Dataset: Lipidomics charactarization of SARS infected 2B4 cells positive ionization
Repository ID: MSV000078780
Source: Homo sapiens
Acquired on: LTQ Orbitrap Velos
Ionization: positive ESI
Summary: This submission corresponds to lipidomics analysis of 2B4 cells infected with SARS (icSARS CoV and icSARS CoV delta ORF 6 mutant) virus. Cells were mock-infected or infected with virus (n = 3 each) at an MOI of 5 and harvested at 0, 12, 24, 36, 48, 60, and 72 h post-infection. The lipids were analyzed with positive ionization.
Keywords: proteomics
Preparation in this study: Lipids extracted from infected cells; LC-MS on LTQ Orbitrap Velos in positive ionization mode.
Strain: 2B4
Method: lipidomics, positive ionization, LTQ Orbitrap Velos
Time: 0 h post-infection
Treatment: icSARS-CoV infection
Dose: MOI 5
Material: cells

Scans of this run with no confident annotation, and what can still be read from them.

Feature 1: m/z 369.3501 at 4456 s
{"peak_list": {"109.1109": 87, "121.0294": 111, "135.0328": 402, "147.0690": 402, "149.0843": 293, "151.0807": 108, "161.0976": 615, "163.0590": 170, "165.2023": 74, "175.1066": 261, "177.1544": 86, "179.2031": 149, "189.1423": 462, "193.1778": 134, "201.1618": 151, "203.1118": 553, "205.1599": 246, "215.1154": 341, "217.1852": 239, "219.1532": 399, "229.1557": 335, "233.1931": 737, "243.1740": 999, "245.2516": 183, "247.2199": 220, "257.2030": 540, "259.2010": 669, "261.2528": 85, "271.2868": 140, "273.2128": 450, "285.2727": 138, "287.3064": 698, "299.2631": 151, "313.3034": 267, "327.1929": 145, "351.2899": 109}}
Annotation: Composition C27H45+; not identified further. A better scan would help confirm this. Some main peaks are unassigned, so the spectrum may be mixed.

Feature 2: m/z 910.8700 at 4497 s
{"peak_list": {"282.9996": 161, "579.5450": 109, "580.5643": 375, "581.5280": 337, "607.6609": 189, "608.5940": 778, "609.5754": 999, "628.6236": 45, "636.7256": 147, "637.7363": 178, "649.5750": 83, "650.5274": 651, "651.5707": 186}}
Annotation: Ion formula probably C57H114NO6+. The selected precursor is its M+2 isotope peak.

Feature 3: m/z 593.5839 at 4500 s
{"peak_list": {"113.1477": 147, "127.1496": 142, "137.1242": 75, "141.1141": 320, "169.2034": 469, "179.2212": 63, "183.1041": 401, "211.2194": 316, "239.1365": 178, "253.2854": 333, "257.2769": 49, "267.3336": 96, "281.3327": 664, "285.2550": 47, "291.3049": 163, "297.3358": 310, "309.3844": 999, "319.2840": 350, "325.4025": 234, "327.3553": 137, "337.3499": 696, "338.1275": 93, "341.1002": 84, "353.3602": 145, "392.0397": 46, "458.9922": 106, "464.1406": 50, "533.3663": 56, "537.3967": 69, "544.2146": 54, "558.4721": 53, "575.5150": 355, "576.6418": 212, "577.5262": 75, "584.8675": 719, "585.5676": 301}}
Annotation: Ion formula probably C39H77O3+. A better scan would help confirm this. Some main peaks are unassigned, so the spectrum may be mixed.

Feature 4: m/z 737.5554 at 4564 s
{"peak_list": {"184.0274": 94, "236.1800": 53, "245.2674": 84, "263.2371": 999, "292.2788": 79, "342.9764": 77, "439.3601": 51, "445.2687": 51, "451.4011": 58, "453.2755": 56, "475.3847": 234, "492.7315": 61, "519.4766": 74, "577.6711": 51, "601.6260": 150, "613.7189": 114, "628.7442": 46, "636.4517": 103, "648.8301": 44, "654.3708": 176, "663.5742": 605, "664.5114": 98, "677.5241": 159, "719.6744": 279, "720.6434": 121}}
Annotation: Formula candidates: C42H78N2O6P+ (score 0.10, explains 56%).

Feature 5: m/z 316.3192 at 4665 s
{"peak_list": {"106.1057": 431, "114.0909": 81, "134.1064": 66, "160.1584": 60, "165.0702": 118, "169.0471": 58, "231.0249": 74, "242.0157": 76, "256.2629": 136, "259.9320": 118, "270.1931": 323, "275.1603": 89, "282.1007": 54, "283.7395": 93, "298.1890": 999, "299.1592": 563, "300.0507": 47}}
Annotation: Main product ions: 256.2629 C16H34NO+, 114.0909 C6H12NO+. Ion formula probably C19H42NO2+.

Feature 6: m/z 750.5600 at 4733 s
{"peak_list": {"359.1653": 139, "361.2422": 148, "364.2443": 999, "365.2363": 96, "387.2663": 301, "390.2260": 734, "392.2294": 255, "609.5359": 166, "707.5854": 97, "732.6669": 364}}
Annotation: Assigned ions: 390.2260 C22H32NO5+, 387.2663 C28H35O+. Ion formula probably C40H81NO9P+.

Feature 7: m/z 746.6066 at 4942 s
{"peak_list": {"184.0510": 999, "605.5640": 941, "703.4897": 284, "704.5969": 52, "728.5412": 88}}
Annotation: Formula candidates: C49H80NO4+ (score 0.16, explains 58%).

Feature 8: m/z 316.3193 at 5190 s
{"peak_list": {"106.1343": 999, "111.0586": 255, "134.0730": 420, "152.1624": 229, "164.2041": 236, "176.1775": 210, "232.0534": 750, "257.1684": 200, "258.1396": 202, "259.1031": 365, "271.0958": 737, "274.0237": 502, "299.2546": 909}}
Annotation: Ion formula probably C19H42NO2+.

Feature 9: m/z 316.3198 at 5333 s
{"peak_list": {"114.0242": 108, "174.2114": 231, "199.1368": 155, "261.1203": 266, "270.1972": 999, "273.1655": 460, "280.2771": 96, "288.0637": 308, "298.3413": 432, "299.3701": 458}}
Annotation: Ion formula probably C19H42NO2+.

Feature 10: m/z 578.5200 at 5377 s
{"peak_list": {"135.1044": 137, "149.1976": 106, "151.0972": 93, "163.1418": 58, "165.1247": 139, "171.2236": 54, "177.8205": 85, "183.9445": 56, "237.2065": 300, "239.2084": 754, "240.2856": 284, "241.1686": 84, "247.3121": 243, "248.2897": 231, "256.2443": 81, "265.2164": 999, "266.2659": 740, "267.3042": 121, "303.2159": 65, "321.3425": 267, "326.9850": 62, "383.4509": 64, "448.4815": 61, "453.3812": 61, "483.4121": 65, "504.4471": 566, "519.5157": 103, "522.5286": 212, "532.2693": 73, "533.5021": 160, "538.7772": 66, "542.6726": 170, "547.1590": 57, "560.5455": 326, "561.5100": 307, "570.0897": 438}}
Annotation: Ion formula probably C37H69O4+. The selected precursor is its M+1 isotope peak.

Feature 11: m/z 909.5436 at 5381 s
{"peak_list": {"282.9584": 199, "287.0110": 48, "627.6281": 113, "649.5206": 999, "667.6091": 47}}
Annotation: Likely formula C49H81O13P ([M+H]+, ion C49H82O13P+). Class: Glycerophospholipids. Confidence 0.80.

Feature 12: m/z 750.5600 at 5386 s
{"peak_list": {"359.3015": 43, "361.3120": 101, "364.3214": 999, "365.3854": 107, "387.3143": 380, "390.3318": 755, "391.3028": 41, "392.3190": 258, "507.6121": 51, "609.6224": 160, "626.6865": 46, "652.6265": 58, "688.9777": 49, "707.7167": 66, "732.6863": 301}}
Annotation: Ion formula probably C40H81NO9P+.
